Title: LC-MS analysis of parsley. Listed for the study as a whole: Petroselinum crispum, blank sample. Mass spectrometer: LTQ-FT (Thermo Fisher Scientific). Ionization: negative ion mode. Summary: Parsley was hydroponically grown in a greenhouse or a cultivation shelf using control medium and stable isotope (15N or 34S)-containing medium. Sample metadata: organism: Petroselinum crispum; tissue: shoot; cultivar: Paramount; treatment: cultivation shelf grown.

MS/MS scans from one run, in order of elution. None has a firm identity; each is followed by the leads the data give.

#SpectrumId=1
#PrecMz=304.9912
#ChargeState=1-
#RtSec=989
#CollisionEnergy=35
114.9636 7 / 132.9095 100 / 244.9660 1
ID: Reads as inorganic or metal-containing ion. A better scan would help confirm this.

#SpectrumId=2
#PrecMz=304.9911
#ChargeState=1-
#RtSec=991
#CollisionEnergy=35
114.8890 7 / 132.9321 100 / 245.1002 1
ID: Reads as inorganic or metal-containing ion. A better scan would help confirm this.

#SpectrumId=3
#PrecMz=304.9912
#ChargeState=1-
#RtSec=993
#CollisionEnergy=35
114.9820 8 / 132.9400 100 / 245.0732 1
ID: Reads as inorganic or metal-containing ion. A better scan would help confirm this.

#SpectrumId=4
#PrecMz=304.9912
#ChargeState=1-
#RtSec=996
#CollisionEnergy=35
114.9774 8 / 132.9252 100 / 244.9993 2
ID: Reads as inorganic or metal-containing ion. A better scan would help confirm this.

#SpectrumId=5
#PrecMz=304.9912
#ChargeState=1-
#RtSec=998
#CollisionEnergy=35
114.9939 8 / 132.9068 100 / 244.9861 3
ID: Reads as inorganic or metal-containing ion.

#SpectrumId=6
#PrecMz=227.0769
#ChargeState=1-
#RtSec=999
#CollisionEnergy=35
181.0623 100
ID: Ion formula probably C7H15O8-. A better scan would help confirm this. Some main peaks are unassigned, so the spectrum may be mixed. The spectrum may be mixed.

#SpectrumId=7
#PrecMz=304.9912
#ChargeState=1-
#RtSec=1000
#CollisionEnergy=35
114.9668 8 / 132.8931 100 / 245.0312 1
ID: Reads as inorganic or metal-containing ion. A better scan would help confirm this.

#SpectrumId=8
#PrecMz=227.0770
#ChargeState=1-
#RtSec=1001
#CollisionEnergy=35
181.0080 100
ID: Ion formula probably C7H15O8-. A better scan would help confirm this. Some main peaks are unassigned, so the spectrum may be mixed. The spectrum may be mixed.

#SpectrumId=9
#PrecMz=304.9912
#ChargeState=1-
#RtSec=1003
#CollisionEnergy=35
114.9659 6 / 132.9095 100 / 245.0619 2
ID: Reads as inorganic or metal-containing ion. A better scan would help confirm this.

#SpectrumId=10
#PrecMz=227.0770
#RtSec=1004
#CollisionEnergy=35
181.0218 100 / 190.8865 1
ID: Ion formula probably C7H15O8-. A better scan would help confirm this. Some main peaks are unassigned, so the spectrum may be mixed.

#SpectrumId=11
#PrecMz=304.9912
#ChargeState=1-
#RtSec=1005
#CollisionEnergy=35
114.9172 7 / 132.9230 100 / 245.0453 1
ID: Reads as inorganic or metal-containing ion. A better scan would help confirm this.

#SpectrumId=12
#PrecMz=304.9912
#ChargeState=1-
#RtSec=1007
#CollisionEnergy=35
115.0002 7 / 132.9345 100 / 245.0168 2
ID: Reads as inorganic or metal-containing ion. A better scan would help confirm this.

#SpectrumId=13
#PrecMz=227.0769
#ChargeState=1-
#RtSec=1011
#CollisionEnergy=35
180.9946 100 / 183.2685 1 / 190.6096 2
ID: Ion formula probably C7H15O8-. A better scan would help confirm this. Some main peaks are unassigned, so the spectrum may be mixed.

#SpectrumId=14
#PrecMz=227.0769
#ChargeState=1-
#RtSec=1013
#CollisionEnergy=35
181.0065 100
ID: Ion formula probably C7H15O8-. A better scan would help confirm this. Some main peaks are unassigned, so the spectrum may be mixed.

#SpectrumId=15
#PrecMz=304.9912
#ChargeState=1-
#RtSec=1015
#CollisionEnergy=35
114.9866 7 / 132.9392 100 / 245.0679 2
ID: Reads as inorganic or metal-containing ion. A better scan would help confirm this.

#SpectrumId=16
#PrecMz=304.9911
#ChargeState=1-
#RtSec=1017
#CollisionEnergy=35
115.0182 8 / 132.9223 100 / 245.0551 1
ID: Reads as inorganic or metal-containing ion. A better scan would help confirm this.

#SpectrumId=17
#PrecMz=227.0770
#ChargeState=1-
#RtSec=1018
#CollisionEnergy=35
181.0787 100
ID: Ion formula probably C7H15O8-. A better scan would help confirm this. Some main peaks are unassigned, so the spectrum may be mixed.

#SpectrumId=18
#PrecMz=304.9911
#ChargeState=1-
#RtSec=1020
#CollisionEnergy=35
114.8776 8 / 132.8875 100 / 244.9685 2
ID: Reads as inorganic or metal-containing ion. A better scan would help confirm this.

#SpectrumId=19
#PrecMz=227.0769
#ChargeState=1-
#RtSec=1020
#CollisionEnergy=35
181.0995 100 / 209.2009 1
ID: Ion formula probably C7H15O8-. A better scan would help confirm this. Some main peaks are unassigned, so the spectrum may be mixed.
